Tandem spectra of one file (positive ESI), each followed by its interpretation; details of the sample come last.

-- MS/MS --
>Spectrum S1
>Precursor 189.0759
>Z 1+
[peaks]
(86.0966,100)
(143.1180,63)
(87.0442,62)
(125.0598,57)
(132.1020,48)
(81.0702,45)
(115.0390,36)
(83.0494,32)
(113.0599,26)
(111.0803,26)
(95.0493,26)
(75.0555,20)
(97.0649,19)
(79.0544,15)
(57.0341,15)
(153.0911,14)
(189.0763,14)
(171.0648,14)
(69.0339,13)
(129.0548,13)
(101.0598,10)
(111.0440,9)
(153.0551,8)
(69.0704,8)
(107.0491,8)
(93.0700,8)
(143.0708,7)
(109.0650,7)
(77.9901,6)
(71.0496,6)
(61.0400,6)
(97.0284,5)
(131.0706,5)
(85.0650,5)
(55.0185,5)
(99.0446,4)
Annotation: Neutral losses: H2O to 171.0648, C2H4O2 to 129.0548, CH2O2 + H2O to 125.0598, C5H8O4 to 57.0341. Small ions: 143.0708 C7H11O3+, 129.0548 C6H9O3+, 125.0598 C7H9O2+, 115.0390 C5H7O3+, 113.0599 C6H9O2+, 111.0803 C7H11O+, 111.0440 C6H7O2+, 109.0650 C7H9O+, 101.0598 C5H9O2+, 97.0649 C6H9O+, 97.0284 C5H5O2+, 95.0493 C6H7O+, 87.0442 C4H7O2+, 83.0494 C5H7O+, 81.0702 C6H9+, 79.0544 C6H7+, 71.0496 C4H7O+, 69.0704 C5H9+, 69.0339 C4H5O+. Elutes at 0.5 min.

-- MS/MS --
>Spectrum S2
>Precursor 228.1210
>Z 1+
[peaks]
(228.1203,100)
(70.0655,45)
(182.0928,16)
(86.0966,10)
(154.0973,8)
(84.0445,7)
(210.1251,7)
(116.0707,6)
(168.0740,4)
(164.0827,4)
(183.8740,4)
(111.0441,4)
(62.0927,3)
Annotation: Small ions: 154.0973 C7H12N3O+, 116.0707 C5H10NO2+, 111.0441 C6H7O2+, 86.0966 C5H12N+, 70.0655 C4H8N+. Possible markers: 86.0966 (leucine or isoleucine immonium), 70.0655 (proline immonium). Elutes at 0.5 min.

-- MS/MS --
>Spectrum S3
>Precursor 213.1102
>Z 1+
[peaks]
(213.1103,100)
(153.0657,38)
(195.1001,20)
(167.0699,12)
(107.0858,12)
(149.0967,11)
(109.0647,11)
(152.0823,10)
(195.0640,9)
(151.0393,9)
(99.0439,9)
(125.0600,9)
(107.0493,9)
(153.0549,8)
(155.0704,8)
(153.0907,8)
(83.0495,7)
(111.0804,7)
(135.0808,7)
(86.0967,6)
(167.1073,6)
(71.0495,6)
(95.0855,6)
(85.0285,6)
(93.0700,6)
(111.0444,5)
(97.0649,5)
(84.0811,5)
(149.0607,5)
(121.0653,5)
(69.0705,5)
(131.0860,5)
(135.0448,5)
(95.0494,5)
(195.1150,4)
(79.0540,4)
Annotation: Neutral losses: H2O to 195.1001. Small ions: 155.0704 C8H11O3+, 153.0657 C7H9N2O2+, 153.0549 C8H9O3+, 152.0823 C7H10N3O+, 111.0804 C7H11O+, 109.0647 C7H9O+, 99.0439 C5H7O2+, 95.0855 C7H11+, 84.0811 C5H10N+, 79.0540 C6H7+, 71.0495 C4H7O+. Elutes at 0.5 min.

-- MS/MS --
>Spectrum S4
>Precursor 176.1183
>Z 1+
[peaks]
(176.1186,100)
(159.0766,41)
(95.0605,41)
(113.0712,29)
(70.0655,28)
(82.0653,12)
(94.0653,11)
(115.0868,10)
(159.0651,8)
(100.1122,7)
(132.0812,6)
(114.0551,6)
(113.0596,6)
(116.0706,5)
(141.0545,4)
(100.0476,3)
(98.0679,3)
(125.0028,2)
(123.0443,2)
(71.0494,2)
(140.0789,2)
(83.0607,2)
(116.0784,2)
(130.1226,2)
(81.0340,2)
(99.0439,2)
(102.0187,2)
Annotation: The ion is C10H14N3+. Possibly formed in the source. Elutes at 0.5 min.

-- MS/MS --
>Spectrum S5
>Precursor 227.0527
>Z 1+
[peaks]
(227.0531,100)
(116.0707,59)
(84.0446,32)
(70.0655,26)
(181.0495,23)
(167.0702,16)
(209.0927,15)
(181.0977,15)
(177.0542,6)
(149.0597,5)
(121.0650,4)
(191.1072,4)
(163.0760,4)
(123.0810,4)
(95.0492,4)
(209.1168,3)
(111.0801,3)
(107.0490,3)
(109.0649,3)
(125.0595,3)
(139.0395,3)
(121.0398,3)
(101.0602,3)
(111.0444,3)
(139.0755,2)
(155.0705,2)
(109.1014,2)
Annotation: Small ions: 95.0492 C6H7O+, 84.0446 C4H6NO+. Possible markers: 84.0446 (glutamate or glutamine fragment). Elutes at 0.5 min.

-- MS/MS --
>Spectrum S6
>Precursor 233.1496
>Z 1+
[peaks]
(74.0604,100) C3H8NO+
(132.1021,26) C6H14NO2+
(86.0967,23) C5H12N+
(187.1440,18) C9H19N2O2+ (CH2O2 lost)
(233.1485,16) precursor
(56.0502,8) C3H6N+
(113.0601,5) C6H9O2+
(215.1391,5) C10H19N2O3+ (H2O lost)
(107.0855,5) C8H11+
(189.1215,5)
(95.0489,5) C6H7O+
(99.0443,4) C5H7O2+
(197.0805,4)
(215.0707,4)
(58.0658,4) C3H8N+
(77.9918,4)
Annotation: Likely formula C10H20N2O4 ([M+H]+, ion C10H21N2O4+). Likely class: Carboxylic acids and derivatives. Elutes at 0.6 min.
Chance of each structure for C10H20N2O4 [M+H]+: Threonylleucine, CC(C)CC(NC(=O)C(N)C(C)O)C(=O)O 0.30 | Thr-Ile, CCC(C)C(NC(=O)C(N)C(C)O)C(=O)O 0.10 | other 0.60

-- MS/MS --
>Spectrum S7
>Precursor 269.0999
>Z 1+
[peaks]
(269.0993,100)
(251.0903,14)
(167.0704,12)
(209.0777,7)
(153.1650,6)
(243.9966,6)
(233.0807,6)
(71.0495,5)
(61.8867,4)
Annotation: Tentative composition C11H18NaO6+. Elutes at 0.6 min.

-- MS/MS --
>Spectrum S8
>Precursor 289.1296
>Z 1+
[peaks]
(289.1298,100) precursor
(230.0813,51) C13H12NO3+ (CH5N3 lost)
(272.1611,24)
(219.0180,16)
(70.0655,11) C4H8N+
(86.0968,10) C5H12N+
(255.1345,10)
(113.0711,10) C5H9N2O+
(271.1190,10) C14H15N4O2+ (H2O lost)
(226.1562,8)
(212.0704,8) C13H10NO2+ (CH7N3O lost)
(60.0561,7)
(201.0074,5)
(132.1023,5)
(135.0438,5) C8H7O2+
(193.9012,4)
(235.0991,4) C14H11N4+ (3 H2O lost)
(144.1017,4)
Annotation: Tentative composition C14H17N4O3+. Elutes at 0.6 min.

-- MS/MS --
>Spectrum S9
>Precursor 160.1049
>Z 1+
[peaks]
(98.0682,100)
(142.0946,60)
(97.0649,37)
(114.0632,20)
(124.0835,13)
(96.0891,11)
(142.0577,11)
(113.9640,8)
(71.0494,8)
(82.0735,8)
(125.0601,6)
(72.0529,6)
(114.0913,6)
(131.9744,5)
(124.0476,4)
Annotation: The ion is C8H15O3+. The selected precursor is its M+1 isotope peak. Elutes at 0.6 min.

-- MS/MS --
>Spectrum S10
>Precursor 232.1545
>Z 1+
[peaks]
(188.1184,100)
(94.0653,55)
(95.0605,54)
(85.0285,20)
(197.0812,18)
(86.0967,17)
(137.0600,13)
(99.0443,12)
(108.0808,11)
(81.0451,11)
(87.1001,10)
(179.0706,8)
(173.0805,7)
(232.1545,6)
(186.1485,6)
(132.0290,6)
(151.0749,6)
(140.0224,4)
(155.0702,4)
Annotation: Tentative composition C11H22NO4+. Some main peaks are unassigned, so the spectrum may be mixed. Elutes at 0.6 min.

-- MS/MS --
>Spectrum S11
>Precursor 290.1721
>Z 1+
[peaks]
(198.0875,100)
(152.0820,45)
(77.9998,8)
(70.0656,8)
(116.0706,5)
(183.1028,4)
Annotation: Small ions: 116.0706 C5H10NO2+, 70.0656 C4H8N+. Elutes at 0.7 min.

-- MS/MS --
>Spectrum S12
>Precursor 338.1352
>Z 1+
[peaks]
(206.0924,100) C10H12N3O2+
(312.0005,19)
(78.0014,15)
(306.2523,7)
(308.9636,6)
(163.9159,5)
(77.9972,5) C4NO+
(162.9119,5)
Annotation: Tentative composition C15H20N3O6+. A better scan would help confirm this. Elutes at 0.7 min.

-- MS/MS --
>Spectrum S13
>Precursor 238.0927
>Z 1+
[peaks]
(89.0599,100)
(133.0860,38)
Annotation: Formula candidates: C8H16NO7+ 0.50. Under C8H16NO7+: fragment formulas: 133.0860 C6H13O3+, 89.0599 C4H9O2+. Elutes at 0.8 min.

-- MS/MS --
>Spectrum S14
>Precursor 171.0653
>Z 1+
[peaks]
(125.0599,100) C7H9O2+ (CH2O2 lost)
(97.0649,75) C6H9O+ (C2H2O3 lost)
(111.0441,58) C6H7O2+ (C2H4O2 lost)
(153.0547,50) C8H9O3+ (H2O lost)
(109.0649,50) C7H9O+ (CH2O3 lost)
(107.0493,47) C7H7O+ (CH2O2 + H2O lost)
(171.0652,37) precursor
(79.0545,31) C6H7+ (C2H4O4 lost)
(135.0441,28) C8H7O2+ (2 H2O lost)
(71.0495,25) C4H7O+
(111.0806,21)
(93.0701,21) C7H9+ (CH2O4 lost)
(100.1123,20)
(107.0856,20)
(153.0912,18)
(81.0700,17) C6H9+ (C2H2O4 lost)
(55.0548,16) C4H7+
(83.0859,15) C6H11+ (C2O4 lost)
(125.0962,14)
(95.0495,13) C6H7O+ (C2H4O3 lost)
(83.0497,10) C5H7O+ (C3H4O3 lost)
(55.0186,9) C3H3O+
(91.0545,9) C7H7+ (CH4O4 lost)
(139.0397,9) C7H7O3+ (CH4O lost)
(135.0807,8)
(97.1016,8)
(101.0350,7)
(157.0140,7)
(118.0467,7)
(69.0703,6) C5H9+
(97.0287,6) C5H5O2+ (C3H6O2 lost)
(67.0548,5) C5H7+
(78.0057,5)
(143.0347,5) C6H7O4+ (C2H4 lost)
(119.0605,4)
(162.0810,4)
Annotation: Likely formula C8H10O4 ([M+H]+, ion C8H11O4+). Elutes at 0.8 min.
Chance of each structure for C8H10O4 [M+H]+: 3,4-dihydroxyphenylglycol, OCC(O)c1ccc(O)c(O)c1 0.07 | 1,6-dihydroxy-2-methylcyclohexa-2,4-dienecarboxylic acid, CC1=CC=CC(O)C1(O)C(=O)O 0.03 | other 0.90

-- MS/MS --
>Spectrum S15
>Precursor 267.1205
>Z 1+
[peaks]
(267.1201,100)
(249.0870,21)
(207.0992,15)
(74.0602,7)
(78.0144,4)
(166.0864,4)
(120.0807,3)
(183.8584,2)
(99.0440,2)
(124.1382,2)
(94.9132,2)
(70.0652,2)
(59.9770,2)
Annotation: Neutral losses: C2H4O2 to 207.0992. Small ions: 120.0807 C8H10N+, 99.0440 C5H7O2+, 74.0602 C3H8NO+, 70.0652 C4H8N+. Possible markers: 120.0807 (phenylalanine immonium). Elutes at 0.9 min.

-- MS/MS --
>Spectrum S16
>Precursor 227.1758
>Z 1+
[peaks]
(227.1758,100) precursor
(96.0809,23) C6H10N+
(209.1674,18)
(114.0916,15) C6H12NO+
(151.1118,12) C10H15O+ (C2H8N2O lost)
(123.0805,11)
(109.1013,10) C8H13+
(99.0442,8) C5H7O2+
(109.0649,7) C7H9O+
(151.0756,7)
(167.0704,5)
(71.0495,5) C4H7O+
(127.0755,5) C7H11O2+
(99.0805,5) C6H11O+
(121.1015,4) C9H13+
(95.0493,4) C6H7O+
(191.1434,4)
(173.1327,4)
(79.0544,4) C6H7+
(133.1013,4) C10H13+ (C2H10N2O2 lost)
(127.1118,4) C8H15O+
(93.0701,4) C7H9+
(107.0858,4) C8H11+
(113.1075,4) C6H13N2+
(149.0962,3) C10H13O+ (C2H10N2O lost)
(135.0804,3) C9H11O+ (C3H12N2O lost)
(153.0915,3) C9H13O2+ (C3H10N2 lost)
(69.0703,3) C5H9+
(191.1069,3)
(209.1183,3)
(125.0962,3) C8H13O+
(95.0855,3) C7H11+
(149.1326,3) C11H17+ (CH6N2O2 lost)
(169.0862,3)
(119.0861,3) C9H11+
(163.0761,3)
Annotation: Tentative composition C12H23N2O2+. Elutes at 0.9 min.

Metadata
Organism: Homo sapiens
Instrument: Q Exactive
Material: skin swab
Dataset: Pharm vs Control Skin study
Repository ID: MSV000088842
